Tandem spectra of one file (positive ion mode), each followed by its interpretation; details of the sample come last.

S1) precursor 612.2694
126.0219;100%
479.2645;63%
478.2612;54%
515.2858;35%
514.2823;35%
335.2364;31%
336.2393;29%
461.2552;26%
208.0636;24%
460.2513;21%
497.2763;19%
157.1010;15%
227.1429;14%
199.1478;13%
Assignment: Ion C26H47N2O10S2+, likely [M+NH4]+ of C26H43NO10S2; structure open. What was isolated is the M+1 isotope of that ion. Retention time: 5.7 min.

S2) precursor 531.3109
478.2615;100% <C26H40NO5S+ (loss of 2 H2O + NH3)>
179.0337;87% <C9H7O4+>
126.0219;80% <C2H8NO3S+>
460.2500;47% <C26H38NO4S+ (loss of H9NO3)>
85.0283;45% <C4H5O2+>
531.3058;45% <C26H47N2O7S+ (precursor)>
335.2366;44%
299.0909;30% <C9H19N2O7S+>
514.2841;29% <C26H44NO7S+ (loss of NH3)>
496.2739;22% <C26H42NO6S+ (loss of H2O + NH3)>
209.1304;20%
235.1482;20%
95.0853;17% <C7H11+>
317.2256;17%
Assignment: Ion C26H47N2O7S+, likely [M+NH4]+ of C26H43NO7S; structure open. A better scan would help confirm this. Retention time: 5.8 min.
Structure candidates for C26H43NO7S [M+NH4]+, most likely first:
- 7-oxo-taurodeoxycholate, CC(CCC(=O)NCCS(=O)(=O)O)C1CCC2C3C(=O)CC4CC(O)CCC4(C)C3CC(O)C12C (0.13)
- CC(CCC(=O)NCCS(=O)(=O)O)C1CCC2C3C(=O)C(O)C4CC(O)CCC4(C)C3CCC12C (in silico) (0.07)
- not listed (0.80)

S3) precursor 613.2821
462.2665;100%
126.0218;74% <C2H8NO3S+>
480.2766;57%
498.2871;41%
337.2517;35%
209.1322;22%
319.2412;21%
516.2974;17% <C26H46NO7S+ (loss of H3NO3S)>
227.1427;16% <C16H19O+>
208.0635;14% <C7H14NO4S+>
159.1168;14% <C12H15+>
199.1478;13% <C15H19+>
157.1012;12% <C12H13+>
119.0855;11% <C9H11+>
Assignment: The ion is C26H49N2O10S2+. Retention time: 5.7 min.

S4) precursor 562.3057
429.2976;100%
482.3460;90% <C27H48NO6+ (loss of SO3)>
411.2876;26%
428.2981;22%
145.1010;22% <C11H13+>
75.0262;21% <C3H7S+>
81.0700;21% <C6H9+>
86.0963;16%
69.0701;15% <C5H9+>
93.0697;13% <C7H9+>
95.0857;12% <C7H11+>
105.0697;12% <C8H9+>
337.2521;11% <C24H33O+>
133.1007;11% <C10H13+>
Assignment: Ion formula probably C27H48NO9S+. Retention time: 5.8 min.

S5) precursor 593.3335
593.3346;100% <C33H45N4O6+ (precursor)>
344.1722;96% <C19H24N2O4+•>
180.1017;82% <C10H14NO2+>
343.1648;51% <C19H23N2O4+>
285.1594;47% <C17H21N2O2+>
303.1698;27% <C17H23N2O3+>
468.2485;24% <C26H34N3O5+>
126.0218;19%
211.1231;17% <C14H15N2+>
124.0757;16% <C7H10NO+>
164.0703;13% <C9H10NO2+>
136.0757;12% <C8H10NO+>
225.1388;11% <C15H17N2+>
469.2553;10% <C26H35N3O5+•>
Assignment: Ion C33H45N4O6+, likely [M+H]+ of C33H44N4O6; structure open. Class: Tetrapyrroles and derivatives. Retention time: 5.8 min.
Structure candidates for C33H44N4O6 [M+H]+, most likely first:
- Urobilinogen, CCC1=C(C)C(Cc2[nH]c(Cc3[nH]c(CC4NC(=O)C(C)=C4CC)c(C)c3CCC(=O)O)c(CCC(=O)O)c2C)NC1=O (0.47)
- not listed (0.53)

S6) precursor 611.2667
478.2615;100%
126.0219;98% <C2H8NO3S+>
514.2822;65% <C26H44NO7S+ (loss of H3NO3S)>
335.2363;54%
460.2514;42%
496.2725;26%
208.0637;23% <C7H14NO4S+>
317.2260;20%
227.1427;18% <C16H19O+>
531.3097;18% <C26H47N2O7S+ (loss of SO3)>
235.1481;17%
157.1012;16% <C12H13+>
209.1323;16%
253.1576;13%
Assignment: Ion C26H47N2O10S2+, likely [M+NH4]+ of C26H43NO10S2; structure open. Retention time: 5.8 min.
Structure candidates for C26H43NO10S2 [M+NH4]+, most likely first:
- CC(CCC(=O)NCCS(=O)(=O)O)C1CCC2C3C(=O)CC4CC(OS(=O)(=O)O)CCC4(C)C3CC(O)C12C (in silico) (0.06)
- CC(CCC(=O)NCCS(=O)(=O)O)C1CCC2C3C(OS(=O)(=O)O)CC4CC(=O)CCC4(C)C3CC(O)C12C (in silico) (0.04)
- not listed (0.90)

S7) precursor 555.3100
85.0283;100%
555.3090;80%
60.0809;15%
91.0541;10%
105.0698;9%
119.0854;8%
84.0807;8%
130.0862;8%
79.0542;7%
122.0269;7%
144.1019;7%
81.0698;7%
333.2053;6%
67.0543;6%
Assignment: Tentative formulas, best first: C28H47N2O7S+ (100% of fragment height). If C28H47N2O7S+: fragment formulas: 333.2053 C20H29O4+, 144.1019 C7H14NO2+, 130.0862 C6H12NO2+, 122.0269 C3H8NO2S+, 119.0854 C9H11+, 105.0698 C8H9+, 91.0541 C7H7+, 85.0283 C4H5O2+, 84.0807 C5H10N+, 81.0698 C6H9+, 79.0542 C6H7+, 67.0543 C5H7+, 60.0809 C3H10N+. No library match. Retention time: 5.8 min.

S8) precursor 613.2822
462.2664;100%
126.0219;74% <C2H8NO3S+>
480.2766;55%
498.2873;39%
337.2517;34%
209.1323;23%
516.2981;19% <C26H46NO7S+ (loss of H3NO3S)>
319.2411;17%
208.0634;17% <C7H14NO4S+>
227.1431;16% <C16H19O+>
159.1166;15% <C12H15+>
157.1010;14% <C12H13+>
199.1479;13% <C15H19+>
107.0854;12% <C8H11+>
Assignment: The ion is C26H49N2O10S2+. Class: Steroids and steroid derivatives. Retention time: 5.8 min.

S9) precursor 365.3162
72.0807;100% <C4H10N+>
347.3046;65% <C22H39N2O+ (loss of H2O)>
330.2788;27% <C22H36NO+ (loss of H2O + NH3)>
285.0751;24%
105.0698;22% <C8H9+>
70.0650;21% <C4H8N+>
93.0698;19% <C7H9+>
91.0540;17% <C7H7+>
55.0544;14% <C4H7+>
81.0698;12% <C6H9+>
95.0854;12% <C7H11+>
69.0698;12% <C5H9+>
119.0853;11% <C9H11+>
67.0541;10% <C5H7+>
Assignment: Tentatively the lipid FA 18:3;O amide of putrescine (C22H40N2O2, [M+H]+). Retention time: 5.8 min.

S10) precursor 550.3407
399.3245;100%
381.3145;98%
417.3356;65%
145.1010;27% <C11H13+>
81.0697;25% <C6H9+>
109.1012;23% <C8H13+>
159.1171;20% <C12H15+>
95.0855;19% <C7H11+>
105.0699;19% <C8H9+>
107.0853;19% <C8H11+>
67.0543;19% <C5H7+>
119.0855;17% <C9H11+>
213.1635;16% <C16H21+>
363.3032;15%
Assignment: The ion is C27H52NO8S+. Class: Steroids and steroid derivatives. Retention time: 5.8 min.

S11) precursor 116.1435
116.1433;100% <C7H18N+ (precursor)>
74.0964;50% <C4H12N+ (loss of C3H6)>
70.0651;16%
72.0808;2%
Assignment: Ion C7H18N+, likely [M+H]+ of C7H17N; structure open. Class: Organonitrogen compounds. Retention time: 5.8 min.

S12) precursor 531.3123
478.2606;100% <C26H40NO5S+ (loss of 2 H2O + NH3)>
126.0219;64% <C2H8NO3S+>
162.0912;49% <C10H12NO+>
335.2366;43%
303.1691;42%
460.2498;41% <C26H38NO4S+ (loss of H9NO3)>
120.0807;35% <C8H10N+>
128.1067;35% <C7H14NO+>
86.0964;34% <C5H12N+>
514.2844;31% <C26H44NO7S+ (loss of NH3)>
275.1738;26%
496.2733;24% <C26H42NO6S+ (loss of H2O + NH3)>
235.1474;22%
157.1011;21% <C12H13+>
Assignment: Ion C26H47N2O7S+, likely [M+NH4]+ of C26H43NO7S; structure open. Class: Steroids and steroid derivatives. A better scan would help confirm this. Retention time: 5.7 min.
Structure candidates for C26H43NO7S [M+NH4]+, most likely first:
- 7-oxo-taurodeoxycholate, CC(CCC(=O)NCCS(=O)(=O)O)C1CCC2C3C(=O)CC4CC(O)CCC4(C)C3CC(O)C12C (0.13)
- CC(CCC(=O)NCCS(=O)(=O)O)C1CCC2C3C(=O)C(O)C4CC(O)CCC4(C)C3CCC12C (in silico) (0.07)
- not listed (0.80)

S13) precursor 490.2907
86.0963;100% <C5H12N+>
116.0705;25% <C5H10NO2+>
234.1486;19% <C14H20NO2+>
262.1433;17% <C15H20NO3+>
70.0651;11% <C4H8N+>
69.0698;8% <C5H9+>
229.1545;5% <C11H21N2O3+>
375.2272;3%
121.0649;2%
Assignment: Ion C26H40N3O6+, likely [M+H]+ of C26H39N3O6; structure open. Class: Carboxylic acids and derivatives. Retention time: 5.8 min.

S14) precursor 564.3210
413.3040;100%
431.3149;92%
95.0853;22% <C7H11+>
93.0698;19% <C7H9+>
145.1010;18% <C11H13+>
81.0697;16% <C6H9+>
107.0853;15% <C8H11+>
86.0964;14%
119.0855;13% <C9H11+>
105.0698;13% <C8H9+>
159.1169;12% <C12H15+>
91.0541;12% <C7H7+>
213.1637;12% <C16H21+>
185.1321;11% <C14H17+>
Assignment: Ion C27H50NO9S+, likely [M+NH4]+ of C27H46O9S; structure open. Class: Steroids and steroid derivatives. Retention time: 5.8 min.

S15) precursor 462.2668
84.0807;100% <C5H10N+>
462.2644;86% <C26H40NO4S+ (precursor)>
126.0219;80% <C2H8NO3S+>
337.2513;48% <C24H33O+>
274.1440;30% <C16H20NO3+>
337.1744;27%
105.0699;25% <C8H9+>
393.2385;25%
209.1317;25% <C16H17+>
319.2414;25% <C24H31+>
93.0698;25% <C7H9+>
107.0856;19% <C8H11+>
81.0698;19% <C6H9+>
67.0542;19% <C5H7+>
Assignment: Ion formula probably C26H40NO4S+. Retention time: 5.8 min.

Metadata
Organism or sample type: Mus musculus
Acquired on: Q Exactive
Study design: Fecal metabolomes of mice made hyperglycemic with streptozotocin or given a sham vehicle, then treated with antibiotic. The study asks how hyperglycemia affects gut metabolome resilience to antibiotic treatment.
Strain: C57BL/6J
Method: Q Exactive
Material: feces
Data set: Hyperglycemic Gut Antibiotic Resilience
